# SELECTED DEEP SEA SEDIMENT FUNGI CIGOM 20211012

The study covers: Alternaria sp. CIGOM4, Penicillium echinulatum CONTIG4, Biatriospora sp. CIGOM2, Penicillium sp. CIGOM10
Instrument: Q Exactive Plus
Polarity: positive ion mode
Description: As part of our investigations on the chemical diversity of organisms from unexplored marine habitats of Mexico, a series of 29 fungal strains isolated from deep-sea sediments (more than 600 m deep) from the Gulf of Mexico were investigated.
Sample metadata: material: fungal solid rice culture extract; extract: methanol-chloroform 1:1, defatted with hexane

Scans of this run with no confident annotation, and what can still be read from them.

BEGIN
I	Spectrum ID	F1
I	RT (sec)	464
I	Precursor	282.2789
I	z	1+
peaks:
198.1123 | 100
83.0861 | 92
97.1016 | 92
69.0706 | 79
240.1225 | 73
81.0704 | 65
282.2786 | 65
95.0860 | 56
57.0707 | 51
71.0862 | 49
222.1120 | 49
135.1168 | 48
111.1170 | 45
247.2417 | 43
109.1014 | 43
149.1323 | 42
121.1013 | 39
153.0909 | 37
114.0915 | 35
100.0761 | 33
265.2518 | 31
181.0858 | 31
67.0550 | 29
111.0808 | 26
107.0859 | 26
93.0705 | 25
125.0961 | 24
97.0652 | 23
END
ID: Ion C18H36NO+, likely [M+H]+ of C18H35NO; structure open.
Fragment ions: 57.0707 = C4H9+; 67.0550 = C5H7+; 69.0706 = C5H9+; 71.0862 = C5H11+; 81.0704 = C6H9+; 83.0861 = C6H11+; 93.0705 = C7H9+; 95.0860 = C7H11+; 97.0652 = C6H9O+; 97.1016 = C7H13+; 100.0761 = C5H10NO+; 107.0859 = C8H11+; 109.1014 = C8H13+; 111.0808 = C7H11O+; 111.1170 = C8H15+; 114.0915 = C6H12NO+; 121.1013 = C9H13+; 125.0961 = C8H13O+; 135.1168 = C10H15+; 149.1323 = C11H17+; 247.2417 = C18H31+ loss of H2O + NH3; 282.2786 = precursor

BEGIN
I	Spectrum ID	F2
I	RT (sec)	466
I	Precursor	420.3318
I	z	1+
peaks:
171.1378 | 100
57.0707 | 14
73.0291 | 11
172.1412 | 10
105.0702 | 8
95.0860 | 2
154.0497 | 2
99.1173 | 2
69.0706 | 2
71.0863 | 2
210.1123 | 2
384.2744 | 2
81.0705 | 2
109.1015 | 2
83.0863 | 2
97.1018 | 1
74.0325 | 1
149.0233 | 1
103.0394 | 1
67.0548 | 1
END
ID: Likely Triethylene glycol bis(2-ethylhexanoate), CCCCC(CC)C(=O)OCCOCCOCCOC(=O)C(CC)CCCC (C22H42O6, [M+NH4]+).
Fragment ions: 57.0707 = C4H9+ (piece *CCCC); 73.0291 = C3H5O2+; 105.0702 = C8H9+; 171.1378 = C10H19O2+ (piece *CCOC(=O)C(CC)CCCC)
Chance of each structure for C22H42O6 [M+NH4]+: Triethylene glycol bis(2-ethylhexanoate), CCCCC(CC)C(=O)OCCOCCOCCOC(=O)C(CC)CCCC 85%; not listed 15%

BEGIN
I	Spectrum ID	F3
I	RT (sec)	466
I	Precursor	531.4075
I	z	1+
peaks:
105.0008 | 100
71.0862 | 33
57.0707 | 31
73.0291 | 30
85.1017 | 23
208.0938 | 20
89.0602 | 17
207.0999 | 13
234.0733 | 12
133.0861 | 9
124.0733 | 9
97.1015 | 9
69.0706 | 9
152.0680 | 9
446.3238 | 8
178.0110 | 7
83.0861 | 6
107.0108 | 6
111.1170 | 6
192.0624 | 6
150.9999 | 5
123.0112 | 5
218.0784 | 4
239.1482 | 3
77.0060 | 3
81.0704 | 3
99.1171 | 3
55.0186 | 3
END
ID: Likely CCCCCCCCCCCCOC(=O)CCSCCC(=O)OCCCCCCC(O)CCCCC or a close isomer (C30H58O5S, [M+H]+). A better scan would help confirm this.
Fragment ions: 57.0707 = C4H9+; 69.0706 = C5H9+; 71.0862 = C5H11+; 73.0291 = C3H5O2+; 83.0861 = C6H11+; 85.1017 = C6H13+; 97.1015 = C7H13+; 105.0008 = C3H5O2S+; 111.1170 = C8H15+; 123.0112 = C3H7O3S+
Chance of each structure for C30H58O5S [M+H]+: Didodecyl 3,3'-sulphinylbispropionate, CCCCCCCCCCCCOC(=O)CC[S+]([O-])CCC(=O)OCCCCCCCCCCCC 30%; CCCCCCCCCCCCOC(=O)CCSCCC(=O)OCCCCCCC(O)CCCCC 4%; CCCCCCCCCCCCOC(=O)CCSCC(O)C(=O)OCCCCCCCCCCCC 3%; not listed 63%

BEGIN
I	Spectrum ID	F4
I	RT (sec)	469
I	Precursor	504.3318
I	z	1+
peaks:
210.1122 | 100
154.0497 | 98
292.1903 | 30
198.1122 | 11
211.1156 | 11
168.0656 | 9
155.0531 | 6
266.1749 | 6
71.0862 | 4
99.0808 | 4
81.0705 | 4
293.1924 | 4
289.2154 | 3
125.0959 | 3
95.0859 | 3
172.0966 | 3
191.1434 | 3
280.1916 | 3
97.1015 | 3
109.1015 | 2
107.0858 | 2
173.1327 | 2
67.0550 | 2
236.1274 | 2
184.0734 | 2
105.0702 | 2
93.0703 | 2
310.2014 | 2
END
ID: By mass alone: 168.0656 C8H10NO3+, 154.0497 C7H8NO3+. Formula: undetermined. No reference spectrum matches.

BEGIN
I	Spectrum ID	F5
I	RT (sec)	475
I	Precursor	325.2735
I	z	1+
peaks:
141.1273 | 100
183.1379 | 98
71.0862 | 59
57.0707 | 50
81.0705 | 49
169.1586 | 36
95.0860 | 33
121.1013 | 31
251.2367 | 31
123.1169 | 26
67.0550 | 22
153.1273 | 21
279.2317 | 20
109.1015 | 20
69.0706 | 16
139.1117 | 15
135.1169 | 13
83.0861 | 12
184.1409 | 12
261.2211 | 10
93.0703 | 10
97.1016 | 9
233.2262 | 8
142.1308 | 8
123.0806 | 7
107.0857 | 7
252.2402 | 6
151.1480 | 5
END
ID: Ion C20H37O3+, likely [M+H]+ of C20H36O3; structure open.
Fragment ions: 57.0707 = C4H9+; 67.0550 = C5H7+; 69.0706 = C5H9+; 71.0862 = C5H11+; 81.0705 = C6H9+; 83.0861 = C6H11+; 93.0703 = C7H9+; 95.0860 = C7H11+; 97.1016 = C7H13+; 107.0857 = C8H11+; 109.1015 = C8H13+; 121.1013 = C9H13+; 123.0806 = C8H11O+; 123.1169 = C9H15+; 135.1169 = C10H15+; 139.1117 = C9H15O+; 141.1273 = C9H17O+; 151.1480 = C11H19+; 153.1273 = C10H17O+; 169.1586 = C11H21O+; 183.1379 = C11H19O2+; 233.2262 = C17H29+ loss of C3H8O3; 251.2367 = C17H31O+ loss of C3H6O2; 261.2211 = C18H29O+ loss of C2H8O2; 279.2317 = C18H31O2+ loss of C2H6O

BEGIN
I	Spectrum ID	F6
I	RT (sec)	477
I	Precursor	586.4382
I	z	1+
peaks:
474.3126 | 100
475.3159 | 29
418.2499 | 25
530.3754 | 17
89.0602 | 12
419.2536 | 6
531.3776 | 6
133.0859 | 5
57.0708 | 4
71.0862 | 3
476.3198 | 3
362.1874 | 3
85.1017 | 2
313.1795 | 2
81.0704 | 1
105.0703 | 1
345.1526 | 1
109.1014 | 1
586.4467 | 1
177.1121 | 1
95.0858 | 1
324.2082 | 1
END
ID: Ion C36H61NO3P+, likely [M+H]+ of C36H60NO3P; structure open.

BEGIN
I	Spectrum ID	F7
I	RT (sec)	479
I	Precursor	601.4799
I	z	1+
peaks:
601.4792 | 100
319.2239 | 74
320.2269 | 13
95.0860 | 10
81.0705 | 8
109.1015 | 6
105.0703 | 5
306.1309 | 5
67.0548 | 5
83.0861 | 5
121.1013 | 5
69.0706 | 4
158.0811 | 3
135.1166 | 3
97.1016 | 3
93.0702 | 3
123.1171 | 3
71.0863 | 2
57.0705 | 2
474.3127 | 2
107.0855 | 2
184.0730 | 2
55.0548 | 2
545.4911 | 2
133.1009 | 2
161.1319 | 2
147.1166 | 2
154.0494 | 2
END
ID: Tentative composition C36H66NaO5+.

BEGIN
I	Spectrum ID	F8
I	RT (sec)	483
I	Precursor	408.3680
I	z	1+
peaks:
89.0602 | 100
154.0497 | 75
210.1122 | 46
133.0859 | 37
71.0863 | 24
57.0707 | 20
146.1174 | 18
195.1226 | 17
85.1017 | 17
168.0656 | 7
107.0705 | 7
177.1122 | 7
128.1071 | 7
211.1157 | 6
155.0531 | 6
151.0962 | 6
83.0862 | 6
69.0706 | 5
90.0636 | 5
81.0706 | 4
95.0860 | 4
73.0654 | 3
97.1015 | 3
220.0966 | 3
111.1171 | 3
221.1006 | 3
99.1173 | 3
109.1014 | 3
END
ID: Ion C22H50NO5+, likely [M+NH4]+ of C22H46O5; structure open.
Fragment ions: 57.0707 = C4H9+; 69.0706 = C5H9+; 71.0863 = C5H11+; 81.0706 = C6H9+; 83.0862 = C6H11+; 85.1017 = C6H13+; 107.0705 = C4H11O3+; 151.0962 = C6H15O4+; 195.1226 = C8H19O5+
Chance of each structure for C22H46O5 [M+NH4]+: 2-[2-[2-(2-tetradecoxyethoxy)ethoxy]ethoxy]ethanol, CCCCCCCCCCCCCCOCCOCCOCCOCCO 44%; not listed 56%

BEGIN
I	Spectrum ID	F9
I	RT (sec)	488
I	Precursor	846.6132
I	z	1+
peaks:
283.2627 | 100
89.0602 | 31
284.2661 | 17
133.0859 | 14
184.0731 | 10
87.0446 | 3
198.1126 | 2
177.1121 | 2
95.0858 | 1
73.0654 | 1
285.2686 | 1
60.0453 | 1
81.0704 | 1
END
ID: Tentative composition C42H88NO15+.

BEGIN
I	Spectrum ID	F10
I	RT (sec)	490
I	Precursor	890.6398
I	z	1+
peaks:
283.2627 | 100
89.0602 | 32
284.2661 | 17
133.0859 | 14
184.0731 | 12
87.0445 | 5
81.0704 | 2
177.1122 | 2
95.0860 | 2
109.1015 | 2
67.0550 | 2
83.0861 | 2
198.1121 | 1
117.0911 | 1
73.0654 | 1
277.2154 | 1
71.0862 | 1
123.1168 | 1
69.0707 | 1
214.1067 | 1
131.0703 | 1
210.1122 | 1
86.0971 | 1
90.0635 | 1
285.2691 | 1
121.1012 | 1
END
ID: Tentative composition C44H92NO16+.

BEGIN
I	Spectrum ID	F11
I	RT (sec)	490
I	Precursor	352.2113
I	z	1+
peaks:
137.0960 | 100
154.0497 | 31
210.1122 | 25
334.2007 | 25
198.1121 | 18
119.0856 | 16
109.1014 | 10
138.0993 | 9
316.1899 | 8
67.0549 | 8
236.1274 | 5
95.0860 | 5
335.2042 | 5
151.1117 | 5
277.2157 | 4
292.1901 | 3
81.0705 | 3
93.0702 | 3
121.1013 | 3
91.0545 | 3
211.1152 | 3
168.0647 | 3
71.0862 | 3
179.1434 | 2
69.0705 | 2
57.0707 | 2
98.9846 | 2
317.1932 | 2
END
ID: Ion C19H30NO5+, likely [M+H]+ of C19H29NO5; structure open.
Fragment ions: 67.0549 = C5H7+; 95.0860 = C7H11+; 109.1014 = C8H13+; 119.0856 = C9H11+; 137.0960 = C9H13O+; 151.1117 = C10H15O+; 154.0497 = C7H8NO3+; 198.1121 = C10H16NO3+; 210.1122 = C11H16NO3+

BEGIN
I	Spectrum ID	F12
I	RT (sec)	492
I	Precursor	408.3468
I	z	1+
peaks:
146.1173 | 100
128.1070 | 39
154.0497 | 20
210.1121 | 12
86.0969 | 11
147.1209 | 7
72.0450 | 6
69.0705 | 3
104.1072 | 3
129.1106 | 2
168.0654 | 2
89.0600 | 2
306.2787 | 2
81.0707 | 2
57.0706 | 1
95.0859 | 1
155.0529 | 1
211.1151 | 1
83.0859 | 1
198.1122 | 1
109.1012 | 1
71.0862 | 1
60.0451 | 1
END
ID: Ion C25H46NO3+, likely [M+H]+ of C25H45NO3; structure open.
Fragment ions: 72.0450 = C3H6NO+; 86.0969 = C5H12N+; 128.1070 = C7H14NO+; 146.1173 = C7H16NO2+; 154.0497 = C7H8NO3+; 210.1121 = C11H16NO3+
Chance of each structure for C25H45NO3 [M+H]+: CCCCCC=CCC=CCCCCCCCC(=O)OCCCCCNC(C)=O (in silico) 11%; not listed 89%

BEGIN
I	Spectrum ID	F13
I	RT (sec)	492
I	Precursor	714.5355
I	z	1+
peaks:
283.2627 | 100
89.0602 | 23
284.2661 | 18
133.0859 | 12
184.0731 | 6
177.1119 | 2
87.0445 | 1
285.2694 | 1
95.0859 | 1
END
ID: Likely CCCCCCCCCCCCCCCC(=O)OCCOCCOCCOCCOCCOCCOCCOCCOCCOCCO or a close isomer (C36H72O12, [M+NH4]+).
Fragment ions: 89.0602 = C4H9O2+; 133.0859 = C6H13O3+; 283.2627 = C18H35O2+
Chance of each structure for C36H72O12 [M+NH4]+: CCCCCCCCCCCCCCCC(=O)OCCOCCOCCOCCOCCOCCOCCOCCOCCOCCO 74%; not listed 26%

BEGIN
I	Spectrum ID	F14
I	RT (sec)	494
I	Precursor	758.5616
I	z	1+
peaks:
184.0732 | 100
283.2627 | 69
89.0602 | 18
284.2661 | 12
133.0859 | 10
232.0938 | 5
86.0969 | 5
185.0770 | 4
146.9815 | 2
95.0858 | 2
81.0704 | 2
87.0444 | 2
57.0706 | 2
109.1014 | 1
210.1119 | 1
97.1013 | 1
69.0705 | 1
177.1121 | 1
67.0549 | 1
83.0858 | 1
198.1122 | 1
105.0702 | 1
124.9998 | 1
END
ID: By mass alone: 133.0859 C6H13O3+, 89.0602 C4H9O2+. Formula: undetermined. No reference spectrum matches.

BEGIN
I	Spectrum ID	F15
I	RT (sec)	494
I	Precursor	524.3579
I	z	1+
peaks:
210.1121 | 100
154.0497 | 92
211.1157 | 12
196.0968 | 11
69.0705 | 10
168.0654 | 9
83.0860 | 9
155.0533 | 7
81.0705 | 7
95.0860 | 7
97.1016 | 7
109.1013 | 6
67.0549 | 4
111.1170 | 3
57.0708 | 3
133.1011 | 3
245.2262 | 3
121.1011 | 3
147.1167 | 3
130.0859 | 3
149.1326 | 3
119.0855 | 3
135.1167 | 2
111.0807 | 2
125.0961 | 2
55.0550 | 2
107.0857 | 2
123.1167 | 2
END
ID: Tentative composition C29H50NO7+.
Fragment ions: 67.0549 = C5H7+; 69.0705 = C5H9+; 81.0705 = C6H9+; 83.0860 = C6H11+; 95.0860 = C7H11+; 97.1016 = C7H13+; 109.1013 = C8H13+; 154.0497 = C7H8NO3+; 168.0654 = C8H10NO3+; 196.0968 = C10H14NO3+; 210.1121 = C11H16NO3+
